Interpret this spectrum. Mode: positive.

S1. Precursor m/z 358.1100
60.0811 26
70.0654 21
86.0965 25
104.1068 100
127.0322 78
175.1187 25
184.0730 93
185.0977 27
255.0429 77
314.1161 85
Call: Low-mass fragments fit 104.1068 C5H14NO+, 86.0965 C5H12N+, 70.0654 C4H8N+, 60.0811 C3H10N+. Often a marker: 104.1068 (choline), 70.0654 (proline immonium); isomers are possible. No confident formula. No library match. Retention 0.3 min.

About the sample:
Organism or sample type: Mus musculus
Acquired on: Q Exactive
Preparation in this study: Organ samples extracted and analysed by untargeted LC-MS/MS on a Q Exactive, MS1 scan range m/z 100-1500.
Sample: sex: female
Dataset: ABX 3D Mouse Plates 22-28
